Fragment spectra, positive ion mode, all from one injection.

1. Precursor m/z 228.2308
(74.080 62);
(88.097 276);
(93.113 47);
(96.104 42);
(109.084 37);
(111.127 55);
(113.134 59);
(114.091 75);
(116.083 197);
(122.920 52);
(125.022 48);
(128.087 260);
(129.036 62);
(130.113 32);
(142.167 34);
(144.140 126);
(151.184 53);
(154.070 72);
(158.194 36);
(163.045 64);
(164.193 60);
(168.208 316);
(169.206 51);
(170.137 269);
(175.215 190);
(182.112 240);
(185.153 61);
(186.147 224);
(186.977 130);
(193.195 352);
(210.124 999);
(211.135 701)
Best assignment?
Tentative composition C14H30NO+. A better scan would help confirm this. Some main peaks are unassigned, so the spectrum may be mixed. tR 33.6 min.

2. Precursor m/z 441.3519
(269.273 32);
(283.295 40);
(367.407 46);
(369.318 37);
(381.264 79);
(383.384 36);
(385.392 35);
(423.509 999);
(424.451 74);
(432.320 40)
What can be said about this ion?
Tentative composition C24H50NaO5+. Another ion of the same compound would help confirm this. tR 33.4 min.

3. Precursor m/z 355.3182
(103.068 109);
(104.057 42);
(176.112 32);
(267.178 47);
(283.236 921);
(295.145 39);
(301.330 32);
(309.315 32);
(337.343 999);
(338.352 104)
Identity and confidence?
Composition C22H43O3+; not identified further. A better scan would help confirm this. Some main peaks are unassigned, so the spectrum may be mixed. tR 33.4 min.

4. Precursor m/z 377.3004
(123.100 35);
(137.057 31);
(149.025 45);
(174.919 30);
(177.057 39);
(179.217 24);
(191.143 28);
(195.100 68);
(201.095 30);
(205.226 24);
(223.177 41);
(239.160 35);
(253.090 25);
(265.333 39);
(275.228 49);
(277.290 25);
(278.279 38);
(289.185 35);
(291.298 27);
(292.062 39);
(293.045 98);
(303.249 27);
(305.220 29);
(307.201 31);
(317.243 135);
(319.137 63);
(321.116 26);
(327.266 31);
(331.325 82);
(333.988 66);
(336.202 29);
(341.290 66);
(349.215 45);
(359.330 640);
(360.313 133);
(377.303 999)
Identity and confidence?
Tentative composition C20H37N6O+. A better scan would help confirm this. tR 33.3 min.

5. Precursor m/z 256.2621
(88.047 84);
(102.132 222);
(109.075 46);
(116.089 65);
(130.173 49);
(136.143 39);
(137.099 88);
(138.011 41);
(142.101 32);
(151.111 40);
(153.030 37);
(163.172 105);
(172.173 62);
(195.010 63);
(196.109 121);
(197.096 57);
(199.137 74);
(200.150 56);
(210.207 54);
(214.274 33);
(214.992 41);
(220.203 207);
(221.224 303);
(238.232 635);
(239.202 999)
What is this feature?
Tentative composition C16H34NO+. A better scan would help confirm this. Some main peaks are unassigned, so the spectrum may be mixed. tR 33.4 min.

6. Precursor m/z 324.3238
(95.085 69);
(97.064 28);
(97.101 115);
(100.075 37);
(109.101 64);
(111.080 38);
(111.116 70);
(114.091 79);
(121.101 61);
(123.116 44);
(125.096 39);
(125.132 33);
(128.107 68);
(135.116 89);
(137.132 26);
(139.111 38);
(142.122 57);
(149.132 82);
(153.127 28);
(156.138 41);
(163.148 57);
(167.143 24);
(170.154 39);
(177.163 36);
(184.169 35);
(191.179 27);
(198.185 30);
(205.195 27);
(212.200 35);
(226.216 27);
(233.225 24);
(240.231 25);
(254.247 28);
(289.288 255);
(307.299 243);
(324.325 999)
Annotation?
C21H42NO+; most likely C21H41NO as [M+H]+. No structure assigned. Class: Fatty Acyls. Confidence 0.94. tR 33.9 min.
Fragment ions: m/z 324.325 C21H42NO+ precursor; m/z 307.299 C21H39O+ (loss of NH3); m/z 289.288 C21H37+ (loss of H2O + NH3); m/z 254.247 C16H32NO+ (loss of C5H10); m/z 240.231 C15H30NO+ (loss of C6H12); m/z 226.216 C14H28NO+ (loss of C7H14); m/z 212.200 C13H26NO+; m/z 198.185 C12H24NO+; m/z 184.169 C11H22NO+; m/z 177.163 C13H21+; m/z 170.154 C10H20NO+; m/z 167.143 C11H19O+; m/z 163.148 C12H19+; m/z 156.138 C9H18NO+; m/z 153.127 C10H17O+; m/z 149.132 C11H17+; m/z 142.122 C8H16NO+; m/z 139.111 C9H15O+; m/z 137.132 C10H17+; m/z 135.116 C10H15+; m/z 128.107 C7H14NO+; m/z 125.132 C9H17+; m/z 125.096 C8H13O+; m/z 123.116 C9H15+; m/z 121.101 C9H13+; m/z 114.091 C6H12NO+; m/z 111.116 C8H15+; m/z 111.080 C7H11O+; m/z 109.101 C8H13+; m/z 100.075 C5H10NO+; m/z 97.101 C7H13+; m/z 97.064 C6H9O+; m/z 95.085 C7H11+

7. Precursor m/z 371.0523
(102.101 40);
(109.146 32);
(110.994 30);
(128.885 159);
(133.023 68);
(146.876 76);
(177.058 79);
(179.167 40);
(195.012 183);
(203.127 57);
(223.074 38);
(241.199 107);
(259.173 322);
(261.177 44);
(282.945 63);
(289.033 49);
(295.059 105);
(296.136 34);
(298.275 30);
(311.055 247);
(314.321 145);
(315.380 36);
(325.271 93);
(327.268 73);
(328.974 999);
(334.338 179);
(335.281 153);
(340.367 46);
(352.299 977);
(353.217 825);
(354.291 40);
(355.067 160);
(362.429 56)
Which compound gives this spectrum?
Reads as metal adduct ion. A better scan would help confirm this. Confidence 0.75. tR 33.2 min.

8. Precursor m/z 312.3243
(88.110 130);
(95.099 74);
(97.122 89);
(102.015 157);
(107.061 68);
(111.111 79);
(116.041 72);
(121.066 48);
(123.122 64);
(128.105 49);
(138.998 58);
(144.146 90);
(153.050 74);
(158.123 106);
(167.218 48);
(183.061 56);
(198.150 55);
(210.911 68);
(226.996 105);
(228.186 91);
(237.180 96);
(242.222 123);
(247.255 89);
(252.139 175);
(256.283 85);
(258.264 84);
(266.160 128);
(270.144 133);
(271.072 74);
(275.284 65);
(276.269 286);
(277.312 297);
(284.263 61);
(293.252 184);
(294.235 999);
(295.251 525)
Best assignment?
Composition C20H42NO+; not identified further. A better scan would help confirm this. tR 33.9 min.

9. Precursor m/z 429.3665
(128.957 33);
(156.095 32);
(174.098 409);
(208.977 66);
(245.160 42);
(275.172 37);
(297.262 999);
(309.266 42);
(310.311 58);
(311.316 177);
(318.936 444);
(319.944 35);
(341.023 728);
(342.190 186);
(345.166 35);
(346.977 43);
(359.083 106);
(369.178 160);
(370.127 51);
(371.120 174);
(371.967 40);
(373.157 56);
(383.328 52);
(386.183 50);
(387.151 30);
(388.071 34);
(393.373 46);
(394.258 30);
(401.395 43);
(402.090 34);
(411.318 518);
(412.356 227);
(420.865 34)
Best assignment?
Reads as siloxane background ion. A better scan would help confirm this. Confidence 0.93. tR 33.8 min.

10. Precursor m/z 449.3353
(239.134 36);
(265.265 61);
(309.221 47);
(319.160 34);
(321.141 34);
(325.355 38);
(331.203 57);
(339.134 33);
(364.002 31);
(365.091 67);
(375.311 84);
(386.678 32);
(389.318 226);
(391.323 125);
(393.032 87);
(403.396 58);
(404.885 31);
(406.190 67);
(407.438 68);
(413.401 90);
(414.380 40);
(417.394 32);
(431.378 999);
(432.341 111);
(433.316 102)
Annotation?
Tentative composition C26H45N2O4+. A better scan would help confirm this. tR 33.8 min.

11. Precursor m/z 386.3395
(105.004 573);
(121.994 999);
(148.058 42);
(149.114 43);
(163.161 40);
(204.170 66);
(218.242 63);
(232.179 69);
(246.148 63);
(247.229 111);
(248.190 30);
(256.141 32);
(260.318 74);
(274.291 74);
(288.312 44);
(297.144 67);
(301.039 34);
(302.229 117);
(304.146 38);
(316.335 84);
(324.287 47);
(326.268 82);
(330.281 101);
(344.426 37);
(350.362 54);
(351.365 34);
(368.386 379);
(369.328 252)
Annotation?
Composition C26H44NO+; not identified further. A better scan would help confirm this. tR 33.5 min.

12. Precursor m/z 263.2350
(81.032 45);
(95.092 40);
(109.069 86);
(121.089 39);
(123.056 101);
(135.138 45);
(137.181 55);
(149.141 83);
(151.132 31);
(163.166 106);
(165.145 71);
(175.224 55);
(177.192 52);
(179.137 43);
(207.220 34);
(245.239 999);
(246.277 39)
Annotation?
Composition C18H31O+; not identified further. A better scan would help confirm this. Some main peaks are unassigned, so the spectrum may be mixed. tR 33.2 min.

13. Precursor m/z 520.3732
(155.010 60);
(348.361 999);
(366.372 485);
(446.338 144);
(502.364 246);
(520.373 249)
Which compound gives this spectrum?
Likely the lipid LPC O-19:2 (C27H54NO6P, [M+H]+). Confidence 0.81. tR 33.7 min.
Fragment ions: m/z 520.373 C27H55NO6P+ precursor; m/z 502.364 C27H53NO5P+ (loss of H2O); m/z 446.338 C24H49NO4P+ (loss of C3H6O2); m/z 366.372 C24H48NO+; m/z 348.361 C24H46N+; m/z 155.010 C3H8O5P+

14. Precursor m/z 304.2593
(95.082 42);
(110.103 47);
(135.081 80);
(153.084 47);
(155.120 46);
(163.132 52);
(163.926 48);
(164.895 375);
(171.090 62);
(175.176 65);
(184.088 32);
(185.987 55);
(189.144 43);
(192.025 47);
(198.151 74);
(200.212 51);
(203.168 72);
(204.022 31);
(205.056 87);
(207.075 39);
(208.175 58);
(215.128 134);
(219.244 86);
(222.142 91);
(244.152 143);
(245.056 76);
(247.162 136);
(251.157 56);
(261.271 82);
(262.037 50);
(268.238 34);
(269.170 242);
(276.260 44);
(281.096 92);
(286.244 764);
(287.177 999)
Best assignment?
Composition C18H35NNaO+; not identified further. Another ion of the same compound would help confirm this. Some main peaks are unassigned, so the spectrum may be mixed. tR 33.9 min.

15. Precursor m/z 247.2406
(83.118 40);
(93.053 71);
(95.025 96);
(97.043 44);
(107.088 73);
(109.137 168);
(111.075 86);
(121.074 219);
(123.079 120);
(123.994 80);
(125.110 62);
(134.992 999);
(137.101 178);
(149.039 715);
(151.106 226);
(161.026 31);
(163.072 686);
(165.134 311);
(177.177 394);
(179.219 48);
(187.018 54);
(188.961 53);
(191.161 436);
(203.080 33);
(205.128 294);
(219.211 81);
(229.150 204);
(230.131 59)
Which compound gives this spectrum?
Composition C18H31+; not identified further. A better scan would help confirm this. Some main peaks are unassigned, so the spectrum may be mixed. tR 33.8 min.

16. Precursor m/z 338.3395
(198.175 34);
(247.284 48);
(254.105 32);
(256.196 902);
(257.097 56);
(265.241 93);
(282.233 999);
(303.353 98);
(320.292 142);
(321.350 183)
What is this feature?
Composition C22H44NO+; not identified further. A better scan would help confirm this. Some main peaks are unassigned, so the spectrum may be mixed. tR 34.0 min.

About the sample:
Organism or sample type: Homo sapiens
Instrument: LTQ Orbitrap Velos
Treatment: MERS-CoV expressing RFP infection
Material: Calu-3 2B4 cells
Time: 3 hours
Method: lipidomics, positive mode
Project: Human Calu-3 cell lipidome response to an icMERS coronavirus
